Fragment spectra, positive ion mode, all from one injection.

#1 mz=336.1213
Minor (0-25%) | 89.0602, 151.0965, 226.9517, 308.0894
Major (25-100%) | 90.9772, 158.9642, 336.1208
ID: The ion is C18H19NNaO4+. Another ion of the same compound would help confirm this. tR 6.3 min.

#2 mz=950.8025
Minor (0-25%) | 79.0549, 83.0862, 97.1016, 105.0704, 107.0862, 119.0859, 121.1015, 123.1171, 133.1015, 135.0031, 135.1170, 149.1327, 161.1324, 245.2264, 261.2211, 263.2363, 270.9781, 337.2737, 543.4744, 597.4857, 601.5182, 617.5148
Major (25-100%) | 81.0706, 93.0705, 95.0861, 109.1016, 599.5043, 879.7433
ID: Best ion formula, uncertain: C57H108NO9+. Confidence 0.75. tR 6.6 min.

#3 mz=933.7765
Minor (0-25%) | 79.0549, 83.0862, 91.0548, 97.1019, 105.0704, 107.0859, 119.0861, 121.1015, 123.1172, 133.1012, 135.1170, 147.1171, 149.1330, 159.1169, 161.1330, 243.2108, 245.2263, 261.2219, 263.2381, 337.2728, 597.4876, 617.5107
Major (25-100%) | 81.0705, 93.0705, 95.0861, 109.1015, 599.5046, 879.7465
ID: Main product ions: 599.5046 C39H67O4+, 95.0861 C7H11+, 81.0705 C6H9+. Best ion formula, uncertain: C57H105O9+. tR 6.6 min.

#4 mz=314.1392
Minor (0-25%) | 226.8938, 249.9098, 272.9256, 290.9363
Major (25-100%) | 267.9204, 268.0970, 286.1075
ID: Tentatively Coumarin 314, CCOC(=O)c1cc2cc3c4c(c2oc1=O)CCCN4CCC3 (C18H19NO4, [M+H]+). Likely class: Coumarins and derivatives. Confidence 0.61. tR 6.6 min.
Candidates for C18H19NO4 [M+H]+, with the chance of each: 61% Coumarin 314, CCOC(=O)c1cc2cc3c4c(c2oc1=O)CCCN4CCC3 | 39% something else

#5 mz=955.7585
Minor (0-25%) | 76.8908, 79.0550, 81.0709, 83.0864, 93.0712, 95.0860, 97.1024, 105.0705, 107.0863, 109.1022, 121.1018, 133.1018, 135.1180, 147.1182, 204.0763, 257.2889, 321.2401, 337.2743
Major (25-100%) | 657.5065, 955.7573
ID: Best ion formula, uncertain: C57H104NaO9+. tR 6.6 min.

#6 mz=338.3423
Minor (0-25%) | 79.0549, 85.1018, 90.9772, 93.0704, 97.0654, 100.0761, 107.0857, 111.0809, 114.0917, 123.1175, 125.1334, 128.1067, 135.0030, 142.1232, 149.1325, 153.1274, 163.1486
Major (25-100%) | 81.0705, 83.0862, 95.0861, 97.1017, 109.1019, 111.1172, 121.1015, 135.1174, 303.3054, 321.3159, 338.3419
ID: Ion C22H44NO+, likely [M+H]+ of C22H43NO; structure open. Likely class: Fatty Acyls. Confidence 0.96. tR 7.0 min.

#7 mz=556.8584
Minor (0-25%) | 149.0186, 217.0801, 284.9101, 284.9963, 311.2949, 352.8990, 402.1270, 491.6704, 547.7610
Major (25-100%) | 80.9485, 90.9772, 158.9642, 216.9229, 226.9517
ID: Likely inorganic or metal-containing ion. Confidence 0.80. tR 7.0 min.

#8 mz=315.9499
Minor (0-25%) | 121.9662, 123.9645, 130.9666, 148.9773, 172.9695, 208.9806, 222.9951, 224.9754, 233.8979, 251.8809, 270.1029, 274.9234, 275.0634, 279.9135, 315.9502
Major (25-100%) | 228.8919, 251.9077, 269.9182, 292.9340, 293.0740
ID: Likely inorganic or metal-containing ion. Confidence 0.80. tR 7.2 min.

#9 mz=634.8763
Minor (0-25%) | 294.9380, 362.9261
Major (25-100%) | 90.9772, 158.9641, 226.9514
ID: Likely inorganic or metal-containing ion. Confidence 0.80. tR 7.3 min.

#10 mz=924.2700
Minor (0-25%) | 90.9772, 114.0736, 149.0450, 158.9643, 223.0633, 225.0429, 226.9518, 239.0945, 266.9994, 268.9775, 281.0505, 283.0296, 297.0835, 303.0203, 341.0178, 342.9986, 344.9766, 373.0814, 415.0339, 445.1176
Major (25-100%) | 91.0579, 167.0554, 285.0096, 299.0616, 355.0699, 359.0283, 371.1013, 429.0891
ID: Likely siloxane background ion. Confidence 0.95. tR 7.4 min.

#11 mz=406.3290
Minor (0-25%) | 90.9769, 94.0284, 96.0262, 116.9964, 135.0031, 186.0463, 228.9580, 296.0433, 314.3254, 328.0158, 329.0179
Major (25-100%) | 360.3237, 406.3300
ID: Best ion formula, uncertain: C23H45NNaO3+. A better scan would help confirm this. Confidence 0.84. tR 7.4 min.
Candidates for C23H45NO3 [M+Na]+, with the chance of each: 13% Serinolamide A, CCCCCCCCCCCCCC=CCCC(=O)N(C)C(CO)COC | 3% 11-(dodecanoylamino)undecanoic acid, CCCCCCCCCCCC(=O)NCCCCCCCCCCC(=O)O | 84% something else

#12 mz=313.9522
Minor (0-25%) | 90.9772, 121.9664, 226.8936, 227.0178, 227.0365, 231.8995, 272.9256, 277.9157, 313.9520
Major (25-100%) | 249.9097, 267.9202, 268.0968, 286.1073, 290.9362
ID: Likely inorganic or metal-containing ion. Confidence 0.80. tR 7.5 min.

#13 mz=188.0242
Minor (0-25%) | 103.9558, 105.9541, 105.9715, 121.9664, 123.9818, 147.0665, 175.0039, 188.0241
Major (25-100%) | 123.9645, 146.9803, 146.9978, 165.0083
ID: Probably not a sample metabolite as such: iron adduct ion, FeC5H12N2O2+. Confidence 0.81. tR 7.5 min.

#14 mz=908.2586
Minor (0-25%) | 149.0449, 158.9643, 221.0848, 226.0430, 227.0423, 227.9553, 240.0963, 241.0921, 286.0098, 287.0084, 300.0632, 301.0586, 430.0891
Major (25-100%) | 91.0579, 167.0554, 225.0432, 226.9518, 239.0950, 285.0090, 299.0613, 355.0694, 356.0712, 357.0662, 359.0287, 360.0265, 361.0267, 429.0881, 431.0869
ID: Likely siloxane background ion. Confidence 0.95. tR 7.5 min.

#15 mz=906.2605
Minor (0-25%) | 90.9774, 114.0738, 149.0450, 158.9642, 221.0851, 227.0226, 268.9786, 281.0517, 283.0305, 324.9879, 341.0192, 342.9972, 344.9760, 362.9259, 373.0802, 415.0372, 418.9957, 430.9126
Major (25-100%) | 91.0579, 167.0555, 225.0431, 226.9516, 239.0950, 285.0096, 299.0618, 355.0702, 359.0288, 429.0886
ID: Likely siloxane background ion. Confidence 0.95. tR 7.6 min.

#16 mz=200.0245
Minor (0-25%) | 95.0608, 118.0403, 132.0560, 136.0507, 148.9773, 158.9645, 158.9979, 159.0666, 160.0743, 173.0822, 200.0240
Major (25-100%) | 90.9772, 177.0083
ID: Probably not a sample metabolite as such: iron adduct ion, FeC6H12N2O2+. Confidence 0.57. tR 7.6 min.

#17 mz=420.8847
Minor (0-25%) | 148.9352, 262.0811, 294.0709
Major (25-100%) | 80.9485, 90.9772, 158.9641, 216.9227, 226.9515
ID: Likely inorganic or metal-containing ion. Confidence 0.80. tR 7.7 min.

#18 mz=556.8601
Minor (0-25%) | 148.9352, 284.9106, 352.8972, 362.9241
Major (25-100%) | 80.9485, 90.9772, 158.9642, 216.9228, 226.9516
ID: Likely inorganic or metal-containing ion. Confidence 0.80. tR 7.7 min.

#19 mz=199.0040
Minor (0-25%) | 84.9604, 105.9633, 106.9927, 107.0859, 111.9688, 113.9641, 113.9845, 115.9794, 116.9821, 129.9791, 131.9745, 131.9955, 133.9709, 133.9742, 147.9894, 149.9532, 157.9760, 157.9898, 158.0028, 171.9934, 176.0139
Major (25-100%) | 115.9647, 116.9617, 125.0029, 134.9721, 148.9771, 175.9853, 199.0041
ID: Likely inorganic or metal-containing ion. Confidence 0.65. tR 7.7 min.

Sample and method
Acquired on: Q Exactive
Study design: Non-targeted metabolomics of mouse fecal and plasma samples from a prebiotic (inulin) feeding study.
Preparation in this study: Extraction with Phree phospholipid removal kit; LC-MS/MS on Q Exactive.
Run type: pooled QC
Study: Plasma and Fecal Samples
Keywords: metabolomics, plasma
